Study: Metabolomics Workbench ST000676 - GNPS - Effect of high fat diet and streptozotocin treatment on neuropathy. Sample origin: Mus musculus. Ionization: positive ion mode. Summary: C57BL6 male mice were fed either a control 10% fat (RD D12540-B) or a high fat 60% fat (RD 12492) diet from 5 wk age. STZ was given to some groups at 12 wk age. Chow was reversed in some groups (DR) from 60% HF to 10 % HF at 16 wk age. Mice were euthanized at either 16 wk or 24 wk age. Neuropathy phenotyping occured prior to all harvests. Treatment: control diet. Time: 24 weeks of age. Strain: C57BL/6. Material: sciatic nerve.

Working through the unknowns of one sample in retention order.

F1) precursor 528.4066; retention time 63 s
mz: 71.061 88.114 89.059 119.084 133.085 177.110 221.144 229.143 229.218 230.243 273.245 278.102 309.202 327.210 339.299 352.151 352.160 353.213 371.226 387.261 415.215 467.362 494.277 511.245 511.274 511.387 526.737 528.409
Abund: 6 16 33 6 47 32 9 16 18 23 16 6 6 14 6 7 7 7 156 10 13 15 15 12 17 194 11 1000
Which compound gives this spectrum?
Ion formula probably C26H58NO9+. A better scan would help confirm this.

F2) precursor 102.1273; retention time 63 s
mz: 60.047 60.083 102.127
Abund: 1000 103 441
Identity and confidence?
Ion formula probably C6H16N+.

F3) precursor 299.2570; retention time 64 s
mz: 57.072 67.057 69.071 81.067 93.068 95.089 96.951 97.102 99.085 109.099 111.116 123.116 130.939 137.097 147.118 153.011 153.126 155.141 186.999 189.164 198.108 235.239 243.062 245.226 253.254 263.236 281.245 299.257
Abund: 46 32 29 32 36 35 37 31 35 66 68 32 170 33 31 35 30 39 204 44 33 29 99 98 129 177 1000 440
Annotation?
Ion C18H35O3+, likely [M+H]+ of C18H34O3; structure open. A better scan would help confirm this.
Chance of each structure for C18H34O3 [M+H]+: 10-Oxooctadecanoic acid, CCCCCCCCC(=O)CCCCCCCCC(=O)O (12%) | 12-Oxooctadecanoic acid, CCCCCCC(=O)CCCCCCCCCCC(=O)O (6%) | 4-Oxooctadecanoic acid, CCCCCCCCCCCCCCC(=O)CCC(=O)O (3%) | not listed (79%)
Annotated peaks: 299.257: precursor | 281.245: C18H33O2+ (loss of H2O) | 263.236: C18H31O+ (loss of 2 H2O) | 253.254: C17H33O+ (loss of CH2O2) | 245.226: C18H29+ (loss of 3 H2O) | 111.116: C8H15+

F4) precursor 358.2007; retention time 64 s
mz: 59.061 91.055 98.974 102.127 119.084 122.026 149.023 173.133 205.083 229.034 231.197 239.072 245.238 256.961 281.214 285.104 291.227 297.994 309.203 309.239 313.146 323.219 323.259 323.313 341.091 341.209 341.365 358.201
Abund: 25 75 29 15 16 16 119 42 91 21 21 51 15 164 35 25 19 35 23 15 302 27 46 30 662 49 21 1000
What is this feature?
Ion formula probably C21H28NO4+. The call may need more than this one scan.

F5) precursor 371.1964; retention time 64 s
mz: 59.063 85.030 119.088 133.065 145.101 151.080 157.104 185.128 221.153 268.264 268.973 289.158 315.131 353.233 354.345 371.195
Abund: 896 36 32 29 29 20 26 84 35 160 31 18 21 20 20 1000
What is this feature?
Composition C21H27N2O4+; not identified further. Another ion of the same compound would help confirm this.

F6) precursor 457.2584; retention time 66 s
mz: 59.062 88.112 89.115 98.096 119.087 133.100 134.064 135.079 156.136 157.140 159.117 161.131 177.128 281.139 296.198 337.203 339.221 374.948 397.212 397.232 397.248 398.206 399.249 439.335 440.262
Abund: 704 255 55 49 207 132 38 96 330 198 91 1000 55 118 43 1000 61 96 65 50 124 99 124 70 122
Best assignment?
Ion formula probably C27H37O6+. Another ion of the same compound would help confirm this.

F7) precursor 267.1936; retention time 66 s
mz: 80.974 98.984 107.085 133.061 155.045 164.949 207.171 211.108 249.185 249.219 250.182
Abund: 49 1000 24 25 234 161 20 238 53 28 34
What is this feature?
Ion formula probably C16H27O3+. The call may need more than this one scan. Some main peaks are unassigned, so the spectrum may be mixed.

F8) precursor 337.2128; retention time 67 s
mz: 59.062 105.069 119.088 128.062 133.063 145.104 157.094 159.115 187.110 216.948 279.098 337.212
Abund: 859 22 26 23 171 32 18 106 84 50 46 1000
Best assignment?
Ion formula probably C18H34KO3+. Another ion of the same compound would help confirm this.

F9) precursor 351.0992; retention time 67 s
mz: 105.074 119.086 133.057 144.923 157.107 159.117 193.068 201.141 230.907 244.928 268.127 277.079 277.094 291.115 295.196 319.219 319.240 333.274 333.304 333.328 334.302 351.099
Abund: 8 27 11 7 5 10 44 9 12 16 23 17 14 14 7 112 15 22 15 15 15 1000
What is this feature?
Ion formula probably C19H20KO4+. Another ion of the same compound would help confirm this.

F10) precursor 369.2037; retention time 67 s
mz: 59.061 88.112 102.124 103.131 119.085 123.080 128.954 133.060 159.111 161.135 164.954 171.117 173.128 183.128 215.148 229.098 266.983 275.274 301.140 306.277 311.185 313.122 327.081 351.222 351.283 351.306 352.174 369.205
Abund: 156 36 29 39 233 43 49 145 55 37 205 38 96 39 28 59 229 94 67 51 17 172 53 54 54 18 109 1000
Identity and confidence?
Composition C23H29O4+; not identified further. A better scan would help confirm this.

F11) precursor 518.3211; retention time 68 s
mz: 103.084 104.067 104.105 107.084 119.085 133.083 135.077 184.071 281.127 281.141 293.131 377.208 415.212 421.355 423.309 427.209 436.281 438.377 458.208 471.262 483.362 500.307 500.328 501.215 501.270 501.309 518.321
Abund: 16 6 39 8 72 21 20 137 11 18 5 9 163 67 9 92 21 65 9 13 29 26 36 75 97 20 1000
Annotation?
Ion formula probably C24H50NNaO7P+.

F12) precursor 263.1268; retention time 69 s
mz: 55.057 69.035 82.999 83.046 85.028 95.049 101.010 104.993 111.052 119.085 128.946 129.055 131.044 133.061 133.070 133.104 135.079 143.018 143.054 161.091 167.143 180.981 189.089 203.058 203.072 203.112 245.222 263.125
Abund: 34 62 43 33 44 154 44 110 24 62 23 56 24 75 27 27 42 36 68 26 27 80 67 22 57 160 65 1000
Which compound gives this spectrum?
Composition C15H19O4+; not identified further. A better scan would help confirm this.

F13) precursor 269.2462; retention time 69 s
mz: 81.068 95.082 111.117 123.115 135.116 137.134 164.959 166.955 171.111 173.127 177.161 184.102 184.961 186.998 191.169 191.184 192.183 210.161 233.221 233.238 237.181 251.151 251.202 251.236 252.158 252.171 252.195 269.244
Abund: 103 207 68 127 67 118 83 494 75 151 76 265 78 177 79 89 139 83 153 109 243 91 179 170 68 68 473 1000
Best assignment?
Mass differences fit H2O to 251.236. By mass alone: 111.117 C8H15+.

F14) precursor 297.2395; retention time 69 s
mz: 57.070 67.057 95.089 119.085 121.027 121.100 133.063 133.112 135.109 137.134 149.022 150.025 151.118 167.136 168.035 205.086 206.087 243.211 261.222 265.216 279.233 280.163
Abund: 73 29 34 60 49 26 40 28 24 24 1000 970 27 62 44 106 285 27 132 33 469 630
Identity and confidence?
By mass alone: 57.070 C4H9+.

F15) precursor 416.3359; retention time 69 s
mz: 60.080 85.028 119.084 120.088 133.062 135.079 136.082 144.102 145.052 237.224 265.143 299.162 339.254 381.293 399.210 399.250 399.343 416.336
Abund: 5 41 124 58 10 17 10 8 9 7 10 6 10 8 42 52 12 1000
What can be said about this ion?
Composition C23H46NO5+; not identified further.

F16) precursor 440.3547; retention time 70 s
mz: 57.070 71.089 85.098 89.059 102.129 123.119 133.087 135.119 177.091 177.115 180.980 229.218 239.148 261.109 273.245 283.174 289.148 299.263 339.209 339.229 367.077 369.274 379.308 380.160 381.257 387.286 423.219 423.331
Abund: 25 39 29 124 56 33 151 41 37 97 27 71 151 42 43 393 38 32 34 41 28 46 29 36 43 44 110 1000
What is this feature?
[M+NH4]+ of C22H46O7; a weak lead is CCCCCCCCCCOCCOCCOCCOCCOCCOCCO or something close to it. Likely class: Organooxygen compounds.
Chance of each structure for C22H46O7 [M+NH4]+: CCCCCCCCCCOCCOCCOCCOCCOCCOCCO (56%) | CC(C)CCCCCCCOCCOCCOCCOCCOCCOCCO (5%) | CCCCCC(CCC)COCCOCCOCCOCCOCCOCCO (3%) | not listed (36%)
Annotated peaks: 423.331: C22H47O7+ (loss of NH3) | 283.174: C12H27O7+ | 239.148: C10H23O6+ | 89.059: C4H9O2+

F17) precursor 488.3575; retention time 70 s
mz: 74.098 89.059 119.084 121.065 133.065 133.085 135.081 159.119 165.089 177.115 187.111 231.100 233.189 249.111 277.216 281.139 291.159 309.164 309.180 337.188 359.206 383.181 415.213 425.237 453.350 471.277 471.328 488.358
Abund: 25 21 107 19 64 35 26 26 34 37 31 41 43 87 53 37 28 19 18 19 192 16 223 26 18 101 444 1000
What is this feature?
Likely CC(C)(C)CC(C)(C)c1ccc(OCCOCCOCCOCCOCCOCCO)cc1 (C26H46O7, [M+NH4]+).
Chance of each structure for C26H46O7 [M+NH4]+: CC(C)(C)CC(C)(C)c1ccc(OCCOCCOCCOCCOCCOCCO)cc1 (76%) | not listed (24%)
Annotated peaks: 488.358: precursor | 471.328: C26H47O7+ (loss of NH3) | 359.206: C18H31O7+ from *c1ccc(OCCOCCOCCOCCOCCOCCO)cc1 | 249.111: C14H17O4+ | 233.189: C16H25O+ from *CCOc1ccc(C(C)(C)CC(C)(C)C)cc1 | 231.100: C14H15O3+ | 187.111: C13H15O+ | 135.081: C9H11O+ | 133.065: C9H9O+ | 121.065: C8H9O+ | 119.084: C9H11+

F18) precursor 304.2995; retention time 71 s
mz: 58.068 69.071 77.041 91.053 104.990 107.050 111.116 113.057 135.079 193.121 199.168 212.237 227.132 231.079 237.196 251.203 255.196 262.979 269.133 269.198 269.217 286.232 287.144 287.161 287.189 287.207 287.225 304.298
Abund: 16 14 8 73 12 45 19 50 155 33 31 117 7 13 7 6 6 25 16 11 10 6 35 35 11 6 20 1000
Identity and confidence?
Ion formula probably C21H38N+. A better scan would help confirm this.

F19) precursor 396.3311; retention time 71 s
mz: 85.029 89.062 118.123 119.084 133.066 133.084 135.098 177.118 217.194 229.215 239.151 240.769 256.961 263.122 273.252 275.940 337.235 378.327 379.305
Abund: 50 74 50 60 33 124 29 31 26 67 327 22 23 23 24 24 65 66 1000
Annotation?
Ion C20H46NO6+, likely [M+NH4]+ of C20H42O6; structure open. A better scan would help confirm this.
Chance of each structure for C20H42O6 [M+NH4]+: 2-[2-[2-[2-(2-decoxyethoxy)ethoxy]ethoxy]ethoxy]ethanol, CCCCCCCCCCOCCOCCOCCOCCOCCO (34%) | not listed (66%)
Annotated peaks: 379.305: C20H43O6+ (loss of NH3)
